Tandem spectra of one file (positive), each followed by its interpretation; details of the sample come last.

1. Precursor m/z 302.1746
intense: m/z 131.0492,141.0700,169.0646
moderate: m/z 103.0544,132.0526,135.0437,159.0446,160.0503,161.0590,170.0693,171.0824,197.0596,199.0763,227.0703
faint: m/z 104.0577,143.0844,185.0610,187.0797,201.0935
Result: Tentative composition C18H24NO3+. (p = 0.57). Retention time: 382 s.
Peak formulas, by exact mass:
  103.0544: C8H7+
  131.0492: C9H7O+
  135.0437: C8H7O2+
  141.0700: C11H9+
  159.0446: C10H7O2+
  161.0590: C10H9O2+
  169.0646: C12H9O+
  199.0763: C13H11O2+

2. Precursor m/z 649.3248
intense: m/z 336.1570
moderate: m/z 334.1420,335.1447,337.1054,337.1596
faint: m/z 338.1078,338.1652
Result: Tentative composition C38H46N2NaO6+. (p = 0.83). Retention time: 392 s.
Peak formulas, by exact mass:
  334.1420: C19H21NNaO3+
  336.1570: C19H23NNaO3+
  337.1054: C18H18NaO5+

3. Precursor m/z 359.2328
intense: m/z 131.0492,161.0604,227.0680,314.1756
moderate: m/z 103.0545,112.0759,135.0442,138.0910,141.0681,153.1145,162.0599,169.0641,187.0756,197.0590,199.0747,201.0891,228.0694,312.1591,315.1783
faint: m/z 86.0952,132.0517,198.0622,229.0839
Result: Mass differences fit C2H7N to 314.1756. Fragments with one fitting formula: 112.0759 C6H10NO+, 103.0545 C8H7+. Ranked ion formulas (unconfirmed): C21H31N2O3+, score 0.48. Retention time: 393 s.

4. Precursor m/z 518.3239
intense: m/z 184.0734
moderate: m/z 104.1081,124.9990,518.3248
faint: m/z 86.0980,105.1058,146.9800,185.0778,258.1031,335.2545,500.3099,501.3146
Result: Ion formula C26H49NO7P+; adduct and structure open. Class: Glycerophospholipids. This scan alone may not settle the call. (p = 0.94). Retention time: 396 s.
Peak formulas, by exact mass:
  104.1081: C5H14NO+
  124.9990: C2H6O4P+
  184.0734: C5H15NO4P+
  518.3248: C26H49NO7P+ (precursor)

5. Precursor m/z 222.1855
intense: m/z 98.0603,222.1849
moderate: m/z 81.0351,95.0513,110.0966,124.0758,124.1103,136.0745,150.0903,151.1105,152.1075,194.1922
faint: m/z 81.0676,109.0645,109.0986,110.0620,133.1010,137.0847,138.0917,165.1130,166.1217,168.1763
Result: Fragments with one fitting formula: 152.1075 C9H14NO+, 138.0917 C8H12NO+, 133.1010 C10H13+, 124.0758 C7H10NO+, 110.0966 C7H12N+, 109.0645 C7H9O+, 98.0603 C5H8NO+. Retention time: 398 s.

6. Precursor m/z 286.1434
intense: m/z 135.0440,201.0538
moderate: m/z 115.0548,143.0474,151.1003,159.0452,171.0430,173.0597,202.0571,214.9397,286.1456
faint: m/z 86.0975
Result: Tentative composition C17H20NO3+. Possibly formed in the source. Retention time: 406 s.

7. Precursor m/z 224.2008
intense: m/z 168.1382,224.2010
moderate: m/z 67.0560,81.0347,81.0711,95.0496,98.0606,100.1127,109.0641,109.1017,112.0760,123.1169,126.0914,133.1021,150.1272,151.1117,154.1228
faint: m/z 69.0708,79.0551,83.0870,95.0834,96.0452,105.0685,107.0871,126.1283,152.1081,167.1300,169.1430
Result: Probably FA 10:2 amide of isobutylamine, C14H25NO, as [M+H]+. (p = 0.77). Retention time: 410 s.
Peak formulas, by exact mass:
  69.0708: C5H9+
  79.0551: C6H7+
  95.0496: C6H7O+
  96.0452: C5H6NO+
  98.0606: C5H8NO+
  100.1127: C6H14N+
  109.0641: C7H9O+
  109.1017: C8H13+
  112.0760: C6H10NO+
  123.1169: C9H15+
  126.0914: C7H12NO+ (C7H14 lost)
  126.1283: C8H16N+ (C6H10O lost)
  150.1272: C10H16N+ (C4H10O lost)
  151.1117: C10H15O+ (C4H11N lost)
  152.1081: C9H14NO+ (C5H12 lost)
  154.1228: C9H16NO+ (C5H10 lost)
  168.1382: C10H18NO+ (C4H8 lost)
  224.2010: C14H26NO+ (precursor)

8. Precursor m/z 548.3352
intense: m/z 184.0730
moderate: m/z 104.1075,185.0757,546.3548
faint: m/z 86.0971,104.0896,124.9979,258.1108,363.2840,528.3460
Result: Tentative composition C27H51NO8P+. Retention time: 426 s.
Peak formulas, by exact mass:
  86.0971: C5H12N+
  104.1075: C5H14NO+
  184.0730: C5H15NO4P+

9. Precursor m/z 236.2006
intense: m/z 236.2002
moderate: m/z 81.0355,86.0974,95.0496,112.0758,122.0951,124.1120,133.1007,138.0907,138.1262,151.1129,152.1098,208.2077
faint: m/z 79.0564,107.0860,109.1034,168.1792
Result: Fragments with one fitting formula: 124.1120 C8H14N+, 112.0758 C6H10NO+, 107.0860 C8H11+, 95.0496 C6H7O+. Retention time: 428 s.

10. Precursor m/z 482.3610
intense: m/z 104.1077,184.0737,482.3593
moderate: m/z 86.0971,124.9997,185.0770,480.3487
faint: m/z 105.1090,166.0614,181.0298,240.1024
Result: Probably LPC O-16:0, C24H52NO6P, as [M+H]+. (p = 0.75). Retention time: 433 s.
Peak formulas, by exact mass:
  86.0971: C5H12N+
  104.1077: C5H14NO+
  124.9997: C2H6O4P+
  184.0737: C5H15NO4P+
  482.3593: C24H53NO6P+ (precursor)

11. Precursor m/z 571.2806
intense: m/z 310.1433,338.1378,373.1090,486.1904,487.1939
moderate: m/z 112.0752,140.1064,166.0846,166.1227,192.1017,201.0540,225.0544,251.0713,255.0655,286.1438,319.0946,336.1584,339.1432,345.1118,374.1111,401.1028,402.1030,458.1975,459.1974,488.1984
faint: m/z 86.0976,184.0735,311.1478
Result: [M+H]+ of C34H38N2O6; a weak lead is O=C(C1C=CC(c2ccc3c(c2)OCO3)C(C=Cc2ccc3c(c2)OCO3)C1C(=O)N1CCCCC1)N1CCCCC1 or something close to it. Class: Benzodioxoles. (p = 0.51). Retention time: 435 s.
Peak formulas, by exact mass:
  112.0752: C6H10NO+
  140.1064: C8H14NO+
  166.1227: C10H16NO+
  192.1017: C11H14NO2+
  201.0540: C12H9O3+
  225.0544: C14H9O3+
  251.0713: C16H11O3+
  255.0655: C15H11O4+
  286.1438: C17H20NO3+
  310.1433: C19H20NO3+
  336.1584: C18H24O6+•
  345.1118: C22H17O4+
  373.1090: C23H17O5+
  401.1028: C24H17O6+
  458.1975: C28H28NO5+
  459.1974: C32H27O3+
  486.1904: C29H28NO6+ (C5H11N lost)
Chance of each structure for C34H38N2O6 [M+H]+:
  O=C(C1C=CC(c2ccc3c(c2)OCO3)C(C=Cc2ccc3c(c2)OCO3)C1C(=O)N1CCCCC1)N1CCCCC1 (0.29)
  O=C(C1C=CC(c2ccc3c(c2)OCO3)C(C(=O)N2CCCCC2)C1C=Cc1ccc2c(c1)OCO2)N1CCCCC1 (0.13)
  Pipercyclobutanamide A(rel), O=C(C=CC1C(C=Cc2ccc3c(c2)OCO3)C(C(=O)N2CCCCC2)C1c1ccc2c(c1)OCO2)N1CCCCC1 (0.05)
  O=C(C=CC1C(c2ccc3c(c2)OCO3)C=CC(C(=O)N2CCCCC2)C1c1ccc2c(c1)OCO2)N1CCCCC1 (0.05)
  O=C(C1C(C=Cc2ccc3c(c2)OCO3)C(C=Cc2ccc3c(c2)OCO3)C1C(=O)N1CCCCC1)N1CCCCC1 (0.03)
  something else (0.45)

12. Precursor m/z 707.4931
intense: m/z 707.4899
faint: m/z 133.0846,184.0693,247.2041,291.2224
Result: Tentative composition C35H72NaO12+. This ion alone may not settle the call. Retention time: 486 s.

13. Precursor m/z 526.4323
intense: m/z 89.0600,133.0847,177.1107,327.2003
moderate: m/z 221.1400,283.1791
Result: Ion formula C27H60NO8+; adduct and structure open. This scan alone may not settle the call. Retention time: 490 s.

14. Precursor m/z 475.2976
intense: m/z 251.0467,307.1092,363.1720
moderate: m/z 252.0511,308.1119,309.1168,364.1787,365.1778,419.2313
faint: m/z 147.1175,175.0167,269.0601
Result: Likely formula C28H43O4P ([M+H]+, ion C28H44O4P+). Class: Organic phosphoric acids and derivatives. (p = 0.90). Retention time: 504 s.
Peak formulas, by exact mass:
  147.1175: C11H15+
  175.0167: C6H8O4P+
  251.0467: C12H12O4P+
  307.1092: C16H20O4P+
  363.1720: C20H28O4P+
Chance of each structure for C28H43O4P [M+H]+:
  bis(2,4-ditert-butylphenyl) hydrogen phosphate, CC(C)(C)c1ccc(OP(=O)(O)Oc2ccc(C(C)(C)C)cc2C(C)(C)C)c(C(C)(C)C)c1 (0.30)
  bis(2,6-ditert-butylphenyl) hydrogen phosphate, CC(C)(C)c1cccc(C(C)(C)C)c1OP(=O)(O)Oc1c(C(C)(C)C)cccc1C(C)(C)C (0.07)
  CC(C)(C)CC(C)(C)c1ccc(OP(=O)(O)Oc2ccc(C(C)(C)CC(C)(C)C)cc2)cc1 (0.04)
  bis(3,5-ditert-butylphenyl) hydrogen phosphate, CC(C)(C)c1cc(OP(=O)(O)Oc2cc(C(C)(C)C)cc(C(C)(C)C)c2)cc(C(C)(C)C)c1 (0.03)
  something else (0.56)

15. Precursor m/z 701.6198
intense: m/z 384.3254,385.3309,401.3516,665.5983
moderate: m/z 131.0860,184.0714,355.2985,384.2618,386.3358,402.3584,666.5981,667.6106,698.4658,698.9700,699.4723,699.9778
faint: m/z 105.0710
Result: Tentative composition C44H81N2O4+. (p = 0.67). Retention time: 578 s.
Peak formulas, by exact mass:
  131.0860: C10H11+
  384.3254: C26H42NO+
  402.3584: C23H48NO4+
  665.5983: C44H77N2O2+ (2 H2O lost)
Chance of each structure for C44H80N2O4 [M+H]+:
  CCCCCCC(O)CCCCCCCCCCC(=O)NCc1cccc(CNC(=O)CCCCCCCCCCC(O)CCCCCC)c1 (0.28)
  CCCCCCC(O)CCCCCCCCCCC(=O)NCc1ccc(CNC(=O)CCCCCCCCCCC(O)CCCCCC)cc1 (0.17)
  CCCCCCCC(O)CCCCCCCCCC(=O)NCc1cccc(CNC(=O)CCCCCCCCCC(O)CCCCCCC)c1 (0.03)
  something else (0.52)

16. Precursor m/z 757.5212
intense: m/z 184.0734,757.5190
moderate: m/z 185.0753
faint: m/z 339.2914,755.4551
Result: Ion formula C41H75NO9P+; adduct and structure open. Class: Glycerophospholipids. The selected precursor is its M+1 isotope peak. (p = 0.92). Retention time: 596 s.

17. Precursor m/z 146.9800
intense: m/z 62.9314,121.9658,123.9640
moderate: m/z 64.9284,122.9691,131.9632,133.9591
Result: Likely inorganic or metal-containing ion. (p = 0.80). Retention time: 598 s.

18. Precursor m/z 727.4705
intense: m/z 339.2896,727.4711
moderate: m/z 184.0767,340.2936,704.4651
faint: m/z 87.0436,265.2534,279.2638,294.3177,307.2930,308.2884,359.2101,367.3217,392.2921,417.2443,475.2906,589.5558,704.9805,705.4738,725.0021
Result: Tentative composition C38H73KO8P+. This ion alone may not settle the call. (p = 0.63). Retention time: 609 s.
Peak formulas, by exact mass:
  87.0436: C4H7O2+
  265.2534: C18H33O+
  339.2896: C21H39O3+
  367.3217: C23H43O3+
  727.4711: C38H73KO8P+ (precursor)

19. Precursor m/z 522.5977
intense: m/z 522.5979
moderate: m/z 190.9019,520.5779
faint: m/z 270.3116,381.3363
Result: Ion formula C36H76N+; adduct and structure open. This scan alone may not settle the call. Retention time: 624 s.

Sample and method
Source given for the study: food metagenome
Mass spectrometer: maXis
Method: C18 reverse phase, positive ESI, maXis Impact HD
Material: food
Extract: ethanol-water
Dataset: GFOP - Food - Plate1-26;28
